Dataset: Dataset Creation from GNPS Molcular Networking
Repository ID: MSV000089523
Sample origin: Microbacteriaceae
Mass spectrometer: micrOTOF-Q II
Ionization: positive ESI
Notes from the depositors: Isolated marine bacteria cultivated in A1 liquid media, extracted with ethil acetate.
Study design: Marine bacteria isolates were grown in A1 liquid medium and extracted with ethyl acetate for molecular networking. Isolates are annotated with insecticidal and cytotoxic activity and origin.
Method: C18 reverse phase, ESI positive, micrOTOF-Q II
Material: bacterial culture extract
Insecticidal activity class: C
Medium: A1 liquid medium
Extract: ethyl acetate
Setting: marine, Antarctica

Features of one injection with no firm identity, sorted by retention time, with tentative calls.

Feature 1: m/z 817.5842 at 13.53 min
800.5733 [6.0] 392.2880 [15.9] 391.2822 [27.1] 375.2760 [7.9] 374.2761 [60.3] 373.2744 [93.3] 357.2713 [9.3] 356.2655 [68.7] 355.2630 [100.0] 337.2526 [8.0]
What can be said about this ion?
Tentative composition C48H81O10+. This spectrum alone may not be enough to confirm it.

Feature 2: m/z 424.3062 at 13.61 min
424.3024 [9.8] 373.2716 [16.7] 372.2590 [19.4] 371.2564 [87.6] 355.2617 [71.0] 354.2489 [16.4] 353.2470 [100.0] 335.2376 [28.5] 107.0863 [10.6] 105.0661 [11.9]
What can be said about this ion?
Tentative formulas, best first: C24H42NO5+ (score 0.53, explains 41%). If C24H42NO5+: peaks explained: 371.2564 C24H35O3+, 353.2470 C24H33O2+. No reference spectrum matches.

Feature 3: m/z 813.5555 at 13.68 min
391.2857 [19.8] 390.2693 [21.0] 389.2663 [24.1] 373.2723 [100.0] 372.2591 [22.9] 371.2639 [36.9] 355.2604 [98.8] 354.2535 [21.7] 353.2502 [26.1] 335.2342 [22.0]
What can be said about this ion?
Tentative composition C48H77O10+.
Chance of each structure for C24H38O5 [2M+H]+: 18% CC(CCC(=O)O)C1CCC2C3C(O)C(=O)C4CC(O)CCC4(C)C3CCC12C | 82% other
Fragment ions: m/z 335.2342 C24H31O+ | m/z 353.2502 C17H37O7+ | m/z 354.2535 C24H34O2+• | m/z 355.2604 C24H35O2+ | m/z 373.2723 C24H37O3+ | m/z 389.2663 C24H37O4+

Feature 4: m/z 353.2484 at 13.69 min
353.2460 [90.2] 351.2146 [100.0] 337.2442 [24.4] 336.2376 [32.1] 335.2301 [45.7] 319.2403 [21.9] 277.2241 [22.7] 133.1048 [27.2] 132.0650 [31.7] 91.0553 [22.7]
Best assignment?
Tentative composition C24H33O2+. Some main peaks are unassigned, so the spectrum may be mixed.

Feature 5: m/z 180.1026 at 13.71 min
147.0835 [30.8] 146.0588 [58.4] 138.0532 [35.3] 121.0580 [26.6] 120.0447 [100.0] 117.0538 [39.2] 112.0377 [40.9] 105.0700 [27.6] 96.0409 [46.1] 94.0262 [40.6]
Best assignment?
Likely formula C10H13NO2 ([M+H]+, ion C10H14NO2+). Some main peaks are unassigned, so the spectrum may be mixed.

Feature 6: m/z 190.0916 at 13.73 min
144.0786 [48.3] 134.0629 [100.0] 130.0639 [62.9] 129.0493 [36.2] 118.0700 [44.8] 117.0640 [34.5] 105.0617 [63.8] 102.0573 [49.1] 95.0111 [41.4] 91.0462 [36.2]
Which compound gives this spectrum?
No confident formula. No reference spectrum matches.

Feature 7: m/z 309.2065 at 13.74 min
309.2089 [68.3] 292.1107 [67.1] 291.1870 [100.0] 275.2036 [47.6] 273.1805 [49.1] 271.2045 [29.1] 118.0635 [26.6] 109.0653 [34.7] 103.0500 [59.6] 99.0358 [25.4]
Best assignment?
Fragments with one fitting formula: 103.0500 C3H7N2O2+. No confident formula. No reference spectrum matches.

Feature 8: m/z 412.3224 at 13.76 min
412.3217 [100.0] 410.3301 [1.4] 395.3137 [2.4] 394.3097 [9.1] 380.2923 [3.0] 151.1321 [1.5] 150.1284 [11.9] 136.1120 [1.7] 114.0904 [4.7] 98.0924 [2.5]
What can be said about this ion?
Mass differences fit H2O to 394.3097. Fragments with one fitting formula: 136.1120 C9H14N+. No confident formula. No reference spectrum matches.

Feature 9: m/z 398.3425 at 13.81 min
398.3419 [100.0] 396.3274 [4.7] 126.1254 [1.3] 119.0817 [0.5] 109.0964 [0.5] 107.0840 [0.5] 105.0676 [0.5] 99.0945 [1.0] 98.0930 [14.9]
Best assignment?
Composition C27H44NO+; not identified further. A better scan would help confirm this.

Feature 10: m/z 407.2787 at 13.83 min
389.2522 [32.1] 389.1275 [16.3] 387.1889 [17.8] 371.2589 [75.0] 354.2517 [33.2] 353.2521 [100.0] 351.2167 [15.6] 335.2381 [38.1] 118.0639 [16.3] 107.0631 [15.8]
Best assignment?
Tentative composition C24H39O5+.

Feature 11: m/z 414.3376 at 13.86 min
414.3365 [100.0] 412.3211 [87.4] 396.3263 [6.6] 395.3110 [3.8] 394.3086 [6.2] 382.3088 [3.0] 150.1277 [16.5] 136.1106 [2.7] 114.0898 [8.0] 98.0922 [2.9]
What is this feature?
Likely formula C27H43NO2 ([M+H]+, ion C27H44NO2+).

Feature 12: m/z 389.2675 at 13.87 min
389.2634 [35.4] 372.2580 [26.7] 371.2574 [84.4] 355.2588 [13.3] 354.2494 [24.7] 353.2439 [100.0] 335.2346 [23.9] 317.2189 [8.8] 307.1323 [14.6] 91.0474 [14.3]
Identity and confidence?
Mass differences fit 2 H2O to 353.2439, 3 H2O to 335.2346. No confident formula. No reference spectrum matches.

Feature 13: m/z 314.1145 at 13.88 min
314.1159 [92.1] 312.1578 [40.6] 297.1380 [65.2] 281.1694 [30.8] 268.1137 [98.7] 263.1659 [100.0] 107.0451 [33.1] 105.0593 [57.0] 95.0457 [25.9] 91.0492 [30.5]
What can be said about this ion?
No confident formula. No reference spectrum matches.

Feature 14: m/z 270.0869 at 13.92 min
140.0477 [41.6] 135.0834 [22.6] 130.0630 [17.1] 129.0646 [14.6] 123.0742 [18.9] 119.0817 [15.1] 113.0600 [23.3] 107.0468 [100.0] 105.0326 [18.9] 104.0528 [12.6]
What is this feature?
Fragments with one fitting formula: 129.0646 C5H9N2O2+, 113.0600 C6H9O2+. No confident formula. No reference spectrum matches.

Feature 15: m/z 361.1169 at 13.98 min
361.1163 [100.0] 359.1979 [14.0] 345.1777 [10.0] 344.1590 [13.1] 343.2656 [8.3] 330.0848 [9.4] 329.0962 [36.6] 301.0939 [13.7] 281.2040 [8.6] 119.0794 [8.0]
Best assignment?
Mass differences fit C2H4O2 to 301.0939. No confident formula. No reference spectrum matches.

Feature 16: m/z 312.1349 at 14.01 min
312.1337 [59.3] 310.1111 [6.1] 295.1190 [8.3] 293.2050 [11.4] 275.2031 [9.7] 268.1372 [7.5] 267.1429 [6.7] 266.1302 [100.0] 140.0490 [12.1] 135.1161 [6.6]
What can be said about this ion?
Tentative composition C17H18N3O3+.

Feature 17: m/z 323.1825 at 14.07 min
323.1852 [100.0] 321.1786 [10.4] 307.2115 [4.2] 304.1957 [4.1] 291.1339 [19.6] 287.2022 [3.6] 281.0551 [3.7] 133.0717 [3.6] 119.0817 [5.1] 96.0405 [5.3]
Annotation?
No confident formula. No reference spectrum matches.

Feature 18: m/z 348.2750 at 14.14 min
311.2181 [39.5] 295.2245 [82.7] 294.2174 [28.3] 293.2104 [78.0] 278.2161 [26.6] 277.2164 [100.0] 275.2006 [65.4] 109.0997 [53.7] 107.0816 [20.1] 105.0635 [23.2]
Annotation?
Composition C18H38NO5+; not identified further. A better scan would help confirm this.

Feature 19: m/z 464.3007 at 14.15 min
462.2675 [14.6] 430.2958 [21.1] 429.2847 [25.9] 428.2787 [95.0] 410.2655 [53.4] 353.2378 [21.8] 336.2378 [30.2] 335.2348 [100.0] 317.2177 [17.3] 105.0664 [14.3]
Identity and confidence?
Likely formula C26H41NO6 ([M+H]+, ion C26H42NO6+).
Chance of each structure for C26H41NO6 [M+H]+: 12% 7-oxo-glycodeoxycholate, CC(CCC(=O)NCC(=O)O)C1CCC2C3C(=O)CC4CC(O)CCC4(C)C3CC(O)C12C | 88% other
Fragment ions: m/z 335.2348 C24H31O+ | m/z 410.2655 C26H36NO3+ (3 H2O lost) | m/z 428.2787 C26H38NO4+ (2 H2O lost)

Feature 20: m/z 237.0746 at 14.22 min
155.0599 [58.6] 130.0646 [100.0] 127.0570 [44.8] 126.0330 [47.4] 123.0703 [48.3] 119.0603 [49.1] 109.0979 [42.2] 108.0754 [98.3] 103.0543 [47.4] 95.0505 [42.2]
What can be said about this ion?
Fragments with one fitting formula: 130.0646 C9H8N+, 119.0603 C7H7N2+, 103.0543 C8H7+. Possible markers: 130.0646 (indole methylene). No confident formula. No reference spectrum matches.

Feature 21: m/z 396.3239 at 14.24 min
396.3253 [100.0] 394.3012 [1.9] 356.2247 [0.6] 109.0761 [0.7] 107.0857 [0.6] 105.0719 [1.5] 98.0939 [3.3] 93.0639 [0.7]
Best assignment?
Fragments with one fitting formula: 109.0761 C6H9N2+, 107.0857 C8H11+. No confident formula. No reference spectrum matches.

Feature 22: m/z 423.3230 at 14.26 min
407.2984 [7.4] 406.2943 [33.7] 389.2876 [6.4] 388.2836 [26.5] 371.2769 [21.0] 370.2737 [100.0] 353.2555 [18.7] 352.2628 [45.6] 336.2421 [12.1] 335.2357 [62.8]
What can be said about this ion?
Tentative composition C24H43N2O4+.
Fragment ions: m/z 336.2421 C24H32O+• | m/z 352.2628 C24H34NO+ (H9NO3 lost) | m/z 353.2555 C23H33N2O+ (CH10O3 lost) | m/z 370.2737 C24H36NO2+ (2 H2O + NH3 lost) | m/z 388.2836 C24H38NO3+ (H2O + NH3 lost) | m/z 406.2943 C24H40NO4+ (NH3 lost)

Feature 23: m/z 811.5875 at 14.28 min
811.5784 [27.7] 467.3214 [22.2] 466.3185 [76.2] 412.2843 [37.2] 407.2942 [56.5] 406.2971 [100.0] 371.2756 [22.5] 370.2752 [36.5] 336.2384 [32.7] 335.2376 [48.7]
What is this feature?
Tentative composition C48H79N2O8+.
Fragment ions: m/z 336.2384 C19H32N2O3+• | m/z 371.2756 C21H39O5+ | m/z 406.2971 C27H38N2O+• | m/z 407.2942 C28H39O2+ | m/z 412.2843 C26H38NO3+ | m/z 466.3185 C29H42N2O3+• | m/z 811.5784 C48H79N2O8+ precursor

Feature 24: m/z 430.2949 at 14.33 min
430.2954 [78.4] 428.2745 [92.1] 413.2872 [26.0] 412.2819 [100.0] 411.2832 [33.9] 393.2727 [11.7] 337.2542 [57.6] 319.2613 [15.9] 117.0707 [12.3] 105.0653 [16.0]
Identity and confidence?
Tentative composition C26H40NO4+.

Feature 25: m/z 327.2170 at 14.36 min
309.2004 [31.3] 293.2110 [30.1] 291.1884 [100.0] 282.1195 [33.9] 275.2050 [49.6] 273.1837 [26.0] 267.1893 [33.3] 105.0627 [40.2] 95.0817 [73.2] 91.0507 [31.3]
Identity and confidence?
Tentative composition C18H31O5+. Some main peaks are unassigned, so the spectrum may be mixed.

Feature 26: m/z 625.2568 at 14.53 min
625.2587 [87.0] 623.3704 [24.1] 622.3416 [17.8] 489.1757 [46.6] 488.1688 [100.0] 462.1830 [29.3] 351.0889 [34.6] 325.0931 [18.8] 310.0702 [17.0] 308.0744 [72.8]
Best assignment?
Tentative formulas, best first: C36H37N2O8+ (score 0.17, explains 83%). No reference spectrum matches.

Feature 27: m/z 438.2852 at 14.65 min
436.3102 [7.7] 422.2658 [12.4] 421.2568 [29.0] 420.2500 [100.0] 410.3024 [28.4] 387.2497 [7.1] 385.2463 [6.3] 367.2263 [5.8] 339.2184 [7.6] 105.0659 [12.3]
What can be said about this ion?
Mass differences fit NH3 to 421.2568. Tentative formulas, best first: C24H40NO6+ (score 0.73, explains 50%). Top candidate: [M+NH4]+ of C24H36O6. If C24H40NO6+: assigned ions: 421.2568 C24H37O6+, 367.2263 C24H31O3+. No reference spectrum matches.

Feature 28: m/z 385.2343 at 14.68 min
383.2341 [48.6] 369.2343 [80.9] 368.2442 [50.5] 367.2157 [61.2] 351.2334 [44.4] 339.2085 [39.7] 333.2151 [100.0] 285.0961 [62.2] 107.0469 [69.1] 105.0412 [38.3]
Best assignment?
No confident formula. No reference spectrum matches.

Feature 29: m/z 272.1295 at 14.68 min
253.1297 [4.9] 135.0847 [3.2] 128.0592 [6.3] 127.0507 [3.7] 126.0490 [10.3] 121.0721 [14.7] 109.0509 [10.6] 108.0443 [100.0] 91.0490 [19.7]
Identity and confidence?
Fragments with one fitting formula: 108.0443 C6H6NO+. Tentative formulas, best first: C16H18NO3+ (score 0.80, explains 38%). Top candidate: [M+H]+ of C16H17NO3. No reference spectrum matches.

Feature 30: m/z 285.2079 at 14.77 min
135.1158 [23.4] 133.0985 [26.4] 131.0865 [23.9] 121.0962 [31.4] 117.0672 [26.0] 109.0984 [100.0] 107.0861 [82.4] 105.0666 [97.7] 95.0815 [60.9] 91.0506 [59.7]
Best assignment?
Fragments with one fitting formula: 135.1158 C10H15+. No confident formula. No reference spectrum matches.

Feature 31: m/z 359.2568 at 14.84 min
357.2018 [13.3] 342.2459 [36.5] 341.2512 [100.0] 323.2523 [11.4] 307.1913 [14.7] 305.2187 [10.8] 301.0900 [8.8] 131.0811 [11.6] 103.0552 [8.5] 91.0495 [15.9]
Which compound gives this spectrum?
Fragments with one fitting formula: 131.0811 C5H11N2O2+. No confident formula. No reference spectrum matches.

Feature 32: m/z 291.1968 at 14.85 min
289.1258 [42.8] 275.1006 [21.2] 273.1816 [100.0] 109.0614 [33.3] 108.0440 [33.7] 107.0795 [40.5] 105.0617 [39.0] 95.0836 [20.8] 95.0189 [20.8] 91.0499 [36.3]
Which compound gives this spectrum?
No confident formula. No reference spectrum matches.

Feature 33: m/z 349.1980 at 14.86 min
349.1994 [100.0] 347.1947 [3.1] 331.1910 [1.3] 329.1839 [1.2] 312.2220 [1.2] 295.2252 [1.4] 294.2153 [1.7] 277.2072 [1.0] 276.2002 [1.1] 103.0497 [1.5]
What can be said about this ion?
Fragments with one fitting formula: 103.0497 C3H7N2O2+. No confident formula. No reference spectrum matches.

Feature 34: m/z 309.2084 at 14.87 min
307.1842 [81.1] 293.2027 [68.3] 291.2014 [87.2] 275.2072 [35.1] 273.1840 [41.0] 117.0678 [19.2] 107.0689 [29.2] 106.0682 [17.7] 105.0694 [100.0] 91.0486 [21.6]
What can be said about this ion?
Fragments with one fitting formula: 105.0694 C8H9+. No confident formula. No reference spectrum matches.
